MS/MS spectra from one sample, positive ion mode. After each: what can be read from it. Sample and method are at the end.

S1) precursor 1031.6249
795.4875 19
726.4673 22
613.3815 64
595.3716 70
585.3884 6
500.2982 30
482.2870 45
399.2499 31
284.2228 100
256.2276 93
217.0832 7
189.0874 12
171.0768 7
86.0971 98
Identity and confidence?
Fragments with one fitting formula: 171.0768 C7H11N2O3+, 86.0971 C5H12N+. No formula scored well. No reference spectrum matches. RT = 956 s

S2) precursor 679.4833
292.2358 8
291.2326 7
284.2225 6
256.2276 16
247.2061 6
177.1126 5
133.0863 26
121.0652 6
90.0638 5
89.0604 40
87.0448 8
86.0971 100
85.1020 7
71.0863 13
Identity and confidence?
Tentative composition C35H68NO11+. The selected precursor is its M+1 isotope peak. Confidence 0.73. RT = 964 s

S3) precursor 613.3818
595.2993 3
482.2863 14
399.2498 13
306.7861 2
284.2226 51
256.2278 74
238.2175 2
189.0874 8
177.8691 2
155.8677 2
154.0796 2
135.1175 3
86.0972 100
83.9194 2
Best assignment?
Fragments with one fitting formula: 86.0972 C5H12N+. Ranked ion formulas (unconfirmed): C30H53N4O9+ (score 0.24, explains 81%). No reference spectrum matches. RT = 917 s

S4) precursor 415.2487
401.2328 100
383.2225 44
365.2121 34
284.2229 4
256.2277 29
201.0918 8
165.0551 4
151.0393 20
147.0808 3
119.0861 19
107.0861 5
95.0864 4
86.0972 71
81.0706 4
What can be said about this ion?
Mass differences fit CH4O to 383.2225. Fragments with one fitting formula: 119.0861 C9H11+, 86.0972 C5H12N+. No formula scored well. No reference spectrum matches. RT = 908 s

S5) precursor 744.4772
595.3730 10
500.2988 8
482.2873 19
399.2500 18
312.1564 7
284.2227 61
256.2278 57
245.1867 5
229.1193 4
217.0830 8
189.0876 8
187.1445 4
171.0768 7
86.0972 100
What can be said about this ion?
Ion C36H66N5O11+, likely [M+H]+ of C36H65N5O11; structure open. Confidence 0.80. RT = 914 s.
Peak formulas, by exact mass: m/z 595.3730 C30H51N4O8+; m/z 500.2988 C24H42N3O8+; m/z 482.2873 C24H40N3O7+; m/z 399.2500 C20H35N2O6+; m/z 312.1564 C14H22N3O5+; m/z 284.2227 C16H30NO3+; m/z 256.2278 C15H30NO2+; m/z 245.1867 C12H25N2O3+; m/z 217.0830 C8H13N2O5+; m/z 189.0876 C7H13N2O4+; m/z 187.1445 C9H19N2O2+; m/z 171.0768 C7H11N2O3+; m/z 86.0972 C5H12N+

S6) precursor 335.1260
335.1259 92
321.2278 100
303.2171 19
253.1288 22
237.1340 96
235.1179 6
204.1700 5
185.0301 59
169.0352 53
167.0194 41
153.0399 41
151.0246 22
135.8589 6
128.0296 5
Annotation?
Composition C19H20NaO4+; not identified further. This ion alone may not settle the call. Much of the strong signal is not assigned to this ion. RT = 910 s

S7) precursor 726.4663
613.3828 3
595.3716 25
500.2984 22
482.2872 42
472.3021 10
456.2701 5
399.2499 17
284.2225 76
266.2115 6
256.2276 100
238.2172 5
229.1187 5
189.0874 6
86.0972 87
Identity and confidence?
Tentative composition C36H64N5O10+. This ion alone may not settle the call. Confidence 0.84. RT = 917 s.
Peak formulas, by exact mass: m/z 595.3716 C30H51N4O8+; m/z 500.2984 C24H42N3O8+; m/z 482.2872 C24H40N3O7+; m/z 472.3021 C23H42N3O7+; m/z 399.2499 C20H35N2O6+; m/z 284.2225 C16H30NO3+; m/z 266.2115 C16H28NO2+; m/z 256.2276 C15H30NO2+; m/z 238.2172 C15H28NO+; m/z 229.1187 C10H17N2O4+; m/z 189.0874 C7H13N2O4+; m/z 86.0972 C5H12N+

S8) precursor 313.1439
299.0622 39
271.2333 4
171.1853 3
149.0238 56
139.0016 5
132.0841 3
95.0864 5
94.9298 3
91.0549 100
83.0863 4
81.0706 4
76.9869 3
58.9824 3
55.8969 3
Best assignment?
[M+H]+ of C19H20O4; probably Benzyl butyl phthalate, CCCCOC(=O)c1ccccc1C(=O)OCc1ccccc1 or a near isomer. Likely class: Benzene and substituted derivatives. Confidence 0.80. RT = 910 s.
Peak formulas, by exact mass: m/z 149.0238 C8H5O3+; m/z 95.0864 C7H11+; m/z 91.0549 C7H7+; m/z 83.0863 C6H11+; m/z 81.0706 C6H9+
Possible structures for C19H20O4 [M+H]+ (probability): Benzyl butyl phthalate, CCCCOC(=O)c1ccccc1C(=O)OCc1ccccc1 0.80; none of these 0.20

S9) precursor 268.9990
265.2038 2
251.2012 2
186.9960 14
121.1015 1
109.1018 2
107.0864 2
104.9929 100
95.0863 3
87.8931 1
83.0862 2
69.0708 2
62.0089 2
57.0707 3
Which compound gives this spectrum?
Reads as salt cluster ion (C6H9O6Na4+). Confidence 0.97. RT = 905 s

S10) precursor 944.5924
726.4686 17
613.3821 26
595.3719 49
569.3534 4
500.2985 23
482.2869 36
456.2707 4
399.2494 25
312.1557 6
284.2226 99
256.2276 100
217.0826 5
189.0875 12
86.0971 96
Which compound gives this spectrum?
Tentative composition C45H82N7O14+. Confidence 0.71. RT = 954 s.
Peak formulas, by exact mass: m/z 399.2494 C20H35N2O6+; m/z 312.1557 C14H22N3O5+; m/z 284.2226 C16H30NO3+; m/z 256.2276 C15H30NO2+; m/z 217.0826 C8H13N2O5+; m/z 189.0875 C7H13N2O4+; m/z 86.0971 C5H12N+

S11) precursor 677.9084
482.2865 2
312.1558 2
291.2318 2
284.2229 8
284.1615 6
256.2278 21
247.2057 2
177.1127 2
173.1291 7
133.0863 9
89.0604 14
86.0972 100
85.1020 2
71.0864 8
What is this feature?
Fragments with one fitting formula: 173.1291 C8H17N2O2+, 133.0863 C6H13O3+, 89.0604 C4H9O2+, 86.0972 C5H12N+. No formula scored well. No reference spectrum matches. RT = 966 s

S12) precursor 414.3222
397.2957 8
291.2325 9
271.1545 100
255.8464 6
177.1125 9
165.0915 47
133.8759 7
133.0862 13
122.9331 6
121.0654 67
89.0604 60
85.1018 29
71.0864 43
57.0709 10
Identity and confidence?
Tentatively nonoxynol 4, CCCCCCCCCc1ccc(OCCOCCOCCOCCO)cc1 or a related isomer (C23H40O5, [M+NH4]+). Confidence 0.51. RT = 961 s.
Peak formulas, by exact mass: m/z 397.2957 C23H41O5+ (NH3 lost); m/z 271.1545 C14H23O5+; m/z 165.0915 C10H13O2+; m/z 121.0654 C8H9O+; m/z 85.1018 C6H13+; m/z 71.0864 C5H11+; m/z 57.0709 C4H9+
Possible structures for C23H40O5 [M+NH4]+ (probability): CCCCCCC(C)(C)c1ccc(OCCOCCOCCOCCO)cc1 0.30; nonoxynol 4, CCCCCCCCCc1ccc(OCCOCCOCCOCCO)cc1 0.19; none of these 0.51

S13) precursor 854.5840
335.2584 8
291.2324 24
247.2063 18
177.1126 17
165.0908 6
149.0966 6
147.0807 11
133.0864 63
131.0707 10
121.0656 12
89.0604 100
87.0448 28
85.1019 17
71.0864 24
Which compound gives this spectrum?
Tentatively CCCCCCCCCc1ccc(OCCOCCOCCOCCOCCOCCOCCOCCOCCOCCOCCOCCOCCOCCO)cc1 or a related isomer (C43H80O15, [M+NH4]+). Confidence 0.52. RT = 962 s.
Peak formulas, by exact mass: m/z 335.2584 C21H35O3+; m/z 291.2324 C19H31O2+; m/z 247.2063 C17H27O+; m/z 177.1126 C8H17O4+; m/z 165.0908 C10H13O2+; m/z 149.0966 C10H13O+; m/z 147.0807 C10H11O+; m/z 133.0864 C6H13O3+; m/z 131.0707 C6H11O3+; m/z 121.0656 C8H9O+; m/z 89.0604 C4H9O2+; m/z 87.0448 C4H7O2+; m/z 85.1019 C6H13+; m/z 71.0864 C5H11+
Possible structures for C43H80O15 [M+NH4]+ (probability): CCCCCCCCCc1ccc(OCCOCCOCCOCCOCCOCCOCCOCCOCCOCCOCCOCCOCCOCCO)cc1 0.33; CCC(C)CCC(CC)c1ccc(OCCOCCOCCOCCOCCOCCOCCOCCOCCOCCOCCOCCOCCOCCO)cc1 0.06; CCCCCCC(C)(C)c1ccc(OCCOCCOCCOCCOCCOCCOCCOCCOCCOCCOCCOCCOCCOCCO)cc1 0.04; none of these 0.57

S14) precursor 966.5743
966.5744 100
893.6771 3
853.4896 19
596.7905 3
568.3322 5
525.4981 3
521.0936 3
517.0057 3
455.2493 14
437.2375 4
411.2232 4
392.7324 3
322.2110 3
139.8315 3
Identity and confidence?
Tentative composition C45H81N7NaO14+. This ion alone may not settle the call. RT = 955 s

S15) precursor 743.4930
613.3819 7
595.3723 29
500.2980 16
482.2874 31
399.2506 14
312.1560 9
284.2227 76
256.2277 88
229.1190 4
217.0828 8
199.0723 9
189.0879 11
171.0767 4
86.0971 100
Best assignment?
Fragments with one fitting formula: 86.0971 C5H12N+. No formula scored well. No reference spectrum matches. RT = 919 s

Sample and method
Organism: Pseudomonas baetica
Mass spectrometer: Q Exactive
Study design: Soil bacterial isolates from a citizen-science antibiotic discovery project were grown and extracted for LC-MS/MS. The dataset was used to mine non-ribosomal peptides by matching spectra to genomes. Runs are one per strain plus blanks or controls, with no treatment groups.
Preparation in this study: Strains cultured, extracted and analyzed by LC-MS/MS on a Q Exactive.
Strain: 04-6(1)
Data set: Tiny Earth JGI strains Batch 1
